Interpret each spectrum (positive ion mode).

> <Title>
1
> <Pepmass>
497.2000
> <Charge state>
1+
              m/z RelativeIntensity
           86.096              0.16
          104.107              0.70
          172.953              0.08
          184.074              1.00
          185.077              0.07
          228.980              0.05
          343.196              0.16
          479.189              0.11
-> Neutral losses: H2O to 479.189. Fragments with one fitting formula: 104.107 C5H14NO+, 86.096 C5H12N+. Often a marker: 104.107 (choline); isomers are possible. It comes off at 6.0 min.

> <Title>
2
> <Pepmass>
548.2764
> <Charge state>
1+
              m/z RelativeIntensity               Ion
           67.055              0.10           C5H7+
           81.070              0.10           C6H9+
           86.097              0.47         C5H12N+
           91.054              0.10           C7H7+
           93.070              0.11           C7H9+
           95.086              0.09          C7H11+
          104.107              1.00        C5H14NO+
          120.966              0.24
          125.000              0.12
          164.009              0.08     C2H8NNaO4P+
          184.074              0.97
          185.077              0.09
          186.078              0.22
          195.003              0.09      C3H9NaO6P+
          407.254              0.08
          487.221              0.08 C25H37NaO6P+ loss of C2H7NO
          505.232              0.49 C25H39NaO7P+ loss of C2H5N
          548.272              0.07 C27H44NNaO7P+ (precursor)
-> Ion formula C27H44NNaO7P+; adduct and structure open. Likely class: Glycerophospholipids. This scan alone may not settle the call. Confidence 0.91. It comes off at 6.0 min.

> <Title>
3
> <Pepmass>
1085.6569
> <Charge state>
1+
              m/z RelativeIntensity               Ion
           70.065              0.12          C4H8N+
           72.081              0.07         C4H10N+
           84.081              0.09         C5H10N+
           86.097              0.38         C5H12N+
          104.107              1.00        C5H14NO+
          146.982              0.21      C2H5NaO4P+
          483.246              0.13
          507.249              0.09
          542.324              0.08
          566.323              0.05
-> Tentative composition C54H100N2NaO14P2+. Confidence 0.64. It comes off at 6.0 min.

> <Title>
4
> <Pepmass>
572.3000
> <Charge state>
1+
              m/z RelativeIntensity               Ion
           67.055              0.29           C5H7+
           79.054              0.15           C6H7+
           81.070              0.32           C6H9+
           86.097              0.29         C5H12N+
           88.039              0.27        C3H6NO2+
           91.054              0.12           C7H7+
           93.070              0.27           C7H9+
           95.086              0.29          C7H11+
           98.984              0.16          H4O4P+
          104.107              0.66        C5H14NO+
          105.070              0.16           C8H9+
          106.050              0.33        C3H8NO3+
          107.086              0.09          C8H11+
          117.070              0.11           C9H9+
          119.086              0.14          C9H11+
          131.086              0.15         C10H11+
          184.073              0.88      C5H15NO4P+
          387.291              1.00 C25H39O3+ loss of C3H8NO6P
-> A weak lead: LPS 22:5, C28H46NO9P, [M+H]+. Confidence 0.64. It comes off at 6.0 min.

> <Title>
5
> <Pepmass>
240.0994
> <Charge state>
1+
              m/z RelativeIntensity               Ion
           86.097              0.57 C5H12N+ loss of C3H7O5P
          125.000              0.66 C2H6O4P+ loss of C6H13NO
          181.026              0.49 C5H10O5P+ loss of C3H9N
          240.100              1.00 C8H19NO5P+ (precursor)
-> [M]+ of C8H19NO5P; a weak lead is C[N+](C)(C)CCOP(=O)(O)OCCC=O or something close to it. Likely class: Organic phosphoric acids and derivatives. Confidence 0.50. It comes off at 6.1 min.
Structure candidates, most likely first: 30% Glycero-3-phosphocholine, C[N+](C)(C)CCOP(=O)([O-])OCC(O)CO as [M+H-H2O]+; 21% C[N+](C)(C)CCOP(=O)(O)OCCC=O as [M]+; 6% C[N+](C)(C)CCOP(=O)([O-])OCC1CO1 as [M+H]+; 6% 2-oxopropyl 2-(trimethylazaniumyl)ethyl phosphate, CC(=O)COP(=O)([O-])OCC[N+](C)(C)C as [M]+; 37% not listed

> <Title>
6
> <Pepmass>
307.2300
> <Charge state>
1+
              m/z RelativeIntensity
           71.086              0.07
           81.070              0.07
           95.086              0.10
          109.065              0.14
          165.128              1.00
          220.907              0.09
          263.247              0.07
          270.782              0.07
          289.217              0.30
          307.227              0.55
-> Tentative formulas, best first: C16H35O3S+ 0.81. If right, neutral C16H34O3S, [M+H]+. Under C16H35O3S+: peaks explained: 165.128 C11H17O+, 109.065 C7H9O+, 95.086 C7H11+, 81.070 C6H9+, 71.086 C5H11+. It comes off at 6.1 min.

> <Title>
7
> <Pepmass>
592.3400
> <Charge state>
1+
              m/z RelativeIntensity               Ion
           86.096              0.17         C5H12N+
          104.107              1.00        C5H14NO+
          146.982              0.22      C2H5NaO4P+
          366.238              0.05
          491.257              0.05 C27H40O6P+ loss of C3H12NNaO
          533.261              0.16
          572.933              0.05
-> Probably LPC 22:5, C30H52NO7P, as [M+Na]+. Confidence 0.87. It comes off at 6.2 min.

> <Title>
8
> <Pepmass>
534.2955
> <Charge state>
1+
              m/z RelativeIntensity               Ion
           86.097              0.20         C5H12N+
          104.107              1.00        C5H14NO+
          184.073              0.15
          475.224              0.12 C21H41KO7P+ loss of C3H9N
-> Probably LPC 16:0, C24H50NO7P, as [M+K]+. Confidence 0.81. It comes off at 6.2 min.

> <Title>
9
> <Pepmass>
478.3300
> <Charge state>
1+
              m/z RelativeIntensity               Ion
           57.070              0.07           C4H9+
           62.060              0.12         C2H8NO+
           71.073              0.09
           71.086              0.09          C5H11+
           81.070              0.08           C6H9+
           85.101              0.05          C6H13+
           86.097              1.00         C5H12N+
           95.086              0.09          C7H11+
          125.000              0.22        C2H6O4P+
          163.016              0.35        C5H8O4P+
          184.074              0.07      C5H15NO4P+
          337.274              0.24 C21H37O3+ loss of C3H12NO3P
          419.257              0.13 C21H40O6P+ loss of C3H9N
          478.330              0.94 C24H49NO6P+ (precursor)
-> Probably LPC 16:0, C24H50NO7P, as [M+H-H2O]+. Confidence 0.71. It comes off at 6.2 min.

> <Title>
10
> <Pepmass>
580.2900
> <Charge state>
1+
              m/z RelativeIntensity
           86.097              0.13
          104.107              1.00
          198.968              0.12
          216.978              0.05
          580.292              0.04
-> Fragments with one fitting formula: 104.107 C5H14NO+, 86.097 C5H12N+. Often a marker: 104.107 (choline); isomers are possible. It comes off at 6.2 min.

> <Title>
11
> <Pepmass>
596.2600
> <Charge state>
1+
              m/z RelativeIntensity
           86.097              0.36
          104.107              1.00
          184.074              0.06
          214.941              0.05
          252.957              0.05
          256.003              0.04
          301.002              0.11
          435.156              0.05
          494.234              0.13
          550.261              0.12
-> Fragments with one fitting formula: 104.107 C5H14NO+, 86.097 C5H12N+. Often a marker: 104.107 (choline); isomers are possible. It comes off at 6.2 min.

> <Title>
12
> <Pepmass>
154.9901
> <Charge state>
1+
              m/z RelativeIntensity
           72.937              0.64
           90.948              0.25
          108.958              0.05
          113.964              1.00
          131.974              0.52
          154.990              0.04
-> Reads as inorganic or metal-containing ion. Confidence 0.80. It comes off at 6.2 min.

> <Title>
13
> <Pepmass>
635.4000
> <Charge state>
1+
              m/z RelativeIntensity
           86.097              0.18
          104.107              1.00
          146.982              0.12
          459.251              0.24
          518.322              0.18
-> Fragments with one fitting formula: 104.107 C5H14NO+, 86.097 C5H12N+. Often a marker: 104.107 (choline), 86.097 (leucine or isoleucine immonium); isomers are possible. It comes off at 6.2 min.

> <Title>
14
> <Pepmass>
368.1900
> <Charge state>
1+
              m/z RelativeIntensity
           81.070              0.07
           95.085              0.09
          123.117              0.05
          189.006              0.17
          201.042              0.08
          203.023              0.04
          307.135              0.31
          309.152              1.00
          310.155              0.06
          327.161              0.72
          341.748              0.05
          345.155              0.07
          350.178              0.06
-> Fragments with one fitting formula: 95.085 C7H11+, 81.070 C6H9+. It comes off at 6.3 min.

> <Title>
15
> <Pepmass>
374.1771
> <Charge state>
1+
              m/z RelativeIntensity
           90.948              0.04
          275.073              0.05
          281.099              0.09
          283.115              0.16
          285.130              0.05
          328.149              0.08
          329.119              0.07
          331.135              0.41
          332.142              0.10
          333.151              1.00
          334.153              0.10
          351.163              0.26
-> Reads as metal adduct ion. Confidence 0.58. It comes off at 6.3 min.

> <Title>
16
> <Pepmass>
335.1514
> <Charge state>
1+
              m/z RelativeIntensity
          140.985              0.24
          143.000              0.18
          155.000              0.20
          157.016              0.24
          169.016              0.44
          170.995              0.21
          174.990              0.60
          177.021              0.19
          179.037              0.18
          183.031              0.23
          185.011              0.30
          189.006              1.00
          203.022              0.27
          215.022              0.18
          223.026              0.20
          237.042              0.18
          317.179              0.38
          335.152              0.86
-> Probably not a sample metabolite as such: nickel adduct ion, NiC16H27N3O+. Confidence 0.84. It comes off at 6.3 min.

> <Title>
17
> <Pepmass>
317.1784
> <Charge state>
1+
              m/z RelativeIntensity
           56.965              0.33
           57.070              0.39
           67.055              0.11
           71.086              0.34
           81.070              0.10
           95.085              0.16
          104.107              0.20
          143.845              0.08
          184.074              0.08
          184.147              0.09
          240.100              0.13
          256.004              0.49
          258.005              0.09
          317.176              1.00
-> Fragments with one fitting formula: 104.107 C5H14NO+, 95.085 C7H11+, 81.070 C6H9+, 71.086 C5H11+, 67.055 C5H7+, 57.070 C4H9+. Often a marker: 104.107 (choline); isomers are possible. It comes off at 6.3 min.

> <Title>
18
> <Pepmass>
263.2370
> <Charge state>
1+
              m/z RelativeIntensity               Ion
           67.055              0.28 C5H7+ loss of C13H24O
           81.070              0.68 C6H9+ loss of C12H22O
           83.086              0.17 C6H11+ loss of C12H20O
           93.070              0.19 C7H9+ loss of C11H22O
           95.086              0.86 C7H11+ loss of C11H20O
          107.086              0.19 C8H11+ loss of C10H20O
          109.101              0.46 C8H13+ loss of C10H18O
          121.101              0.21 C9H13+ loss of C9H18O
          123.117              0.20 C9H15+ loss of C9H16O
          133.101              0.15 C10H13+ loss of C8H18O
          135.117              0.18 C10H15+ loss of C8H16O
          147.117              0.16 C11H15+ loss of C7H16O
          149.133              0.14 C11H17+ loss of C7H14O
          161.133              0.18 C12H17+ loss of C6H14O
          199.065              0.30
          217.075              0.22
          245.227              0.51 C18H29+ loss of H2O
          263.237              1.00 C18H31O+ (precursor)
-> Ion formula C18H31O+; adduct and structure open. Likely class: Fatty Acyls. Confidence 1.00. It comes off at 6.3 min.

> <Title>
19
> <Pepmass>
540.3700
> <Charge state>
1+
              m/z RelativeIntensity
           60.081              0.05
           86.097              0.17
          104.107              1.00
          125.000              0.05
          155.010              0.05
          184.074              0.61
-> Fragments with one fitting formula: 104.107 C5H14NO+, 86.097 C5H12N+. Often a marker: 104.107 (choline); isomers are possible. It comes off at 6.3 min.

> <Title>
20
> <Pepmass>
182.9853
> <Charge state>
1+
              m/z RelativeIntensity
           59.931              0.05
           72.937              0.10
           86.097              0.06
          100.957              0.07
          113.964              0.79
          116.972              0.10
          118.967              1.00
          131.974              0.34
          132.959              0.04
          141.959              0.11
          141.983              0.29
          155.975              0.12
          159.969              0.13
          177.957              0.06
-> Reads as inorganic or metal-containing ion. Confidence 0.80. It comes off at 6.3 min.

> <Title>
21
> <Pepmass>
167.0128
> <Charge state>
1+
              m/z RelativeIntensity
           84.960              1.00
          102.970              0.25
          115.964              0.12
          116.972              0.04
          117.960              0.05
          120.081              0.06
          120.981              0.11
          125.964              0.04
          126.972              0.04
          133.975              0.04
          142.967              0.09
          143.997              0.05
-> Reads as inorganic or metal-containing ion. Confidence 0.80. It comes off at 6.4 min.

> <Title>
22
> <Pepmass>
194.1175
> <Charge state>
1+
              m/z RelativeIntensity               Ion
           58.066              0.18 C3H8N+ loss of C8H8O2
          107.049              0.04 C7H7O+ loss of C4H9NO
          111.968              0.13
          112.967              0.05
          129.979              0.06
          130.967              0.03
          135.044              0.71 C8H7O2+ loss of C3H9N
          148.977              0.08
          171.033              0.04
          194.118              1.00 C11H16NO2+ (precursor)
-> Likely formula C11H16NO2 ([M]+, ion C11H16NO2+). Confidence 0.73. It comes off at 6.4 min.
Structure candidates for C11H16NO2 [M]+, most likely first: 51% (4-carboxyphenyl)methyl-trimethylazanium, C[N+](C)(C)Cc1ccc(C(=O)O)cc1; 49% not listed

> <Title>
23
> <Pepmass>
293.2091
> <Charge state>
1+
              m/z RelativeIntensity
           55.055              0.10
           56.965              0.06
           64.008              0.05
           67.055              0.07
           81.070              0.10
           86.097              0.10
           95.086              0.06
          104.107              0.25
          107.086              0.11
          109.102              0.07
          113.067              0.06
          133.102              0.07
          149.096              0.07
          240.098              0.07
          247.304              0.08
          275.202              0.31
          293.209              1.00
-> Fragments with one fitting formula: 109.102 C8H13+, 104.107 C5H14NO+, 95.086 C7H11+, 86.097 C5H12N+, 81.070 C6H9+, 67.055 C5H7+, 55.055 C4H7+. Often a marker: 104.107 (choline), 86.097 (leucine or isoleucine immonium); isomers are possible. It comes off at 6.4 min.

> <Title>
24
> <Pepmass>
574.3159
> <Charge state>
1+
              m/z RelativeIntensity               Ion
           67.055              0.11           C5H7+
           79.055              0.11           C6H7+
           81.070              0.17           C6H9+
           86.097              0.17         C5H12N+
           91.054              0.09           C7H7+
           93.070              0.10           C7H9+
           95.086              0.09          C7H11+
          104.107              0.15        C5H14NO+
          121.101              0.08          C9H13+
          184.074              1.00      C5H15NO4P+
          185.077              0.25
          389.305              0.45 C25H41O3+ loss of C3H8NO6P
          390.308              0.04
-> A weak lead: LPS 22:4, C28H48NO9P, [M+H]+. Confidence 0.63. It comes off at 6.4 min.

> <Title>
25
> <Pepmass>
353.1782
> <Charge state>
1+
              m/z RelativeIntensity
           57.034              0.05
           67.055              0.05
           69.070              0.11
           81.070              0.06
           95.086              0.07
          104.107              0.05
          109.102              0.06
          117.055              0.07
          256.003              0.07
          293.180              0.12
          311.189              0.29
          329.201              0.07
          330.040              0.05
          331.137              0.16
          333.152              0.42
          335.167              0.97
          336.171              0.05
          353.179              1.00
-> Neutral losses: H2O to 335.167. Fragments with one fitting formula: 117.055 C5H9O3+, 109.102 C8H13+, 95.086 C7H11+, 81.070 C6H9+, 69.070 C5H9+, 67.055 C5H7+, 57.034 C3H5O+. Tentative formulas, best first: C19H29O4S+ 0.41. It comes off at 6.4 min.

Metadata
Organism: Mus musculus
Instrument: Q Exactive
Study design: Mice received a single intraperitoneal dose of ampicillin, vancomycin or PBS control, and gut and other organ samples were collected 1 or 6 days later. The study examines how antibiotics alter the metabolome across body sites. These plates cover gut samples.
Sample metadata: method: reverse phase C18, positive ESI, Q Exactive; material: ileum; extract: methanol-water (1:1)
Study: ABX 3D Mouse Plates 1-16
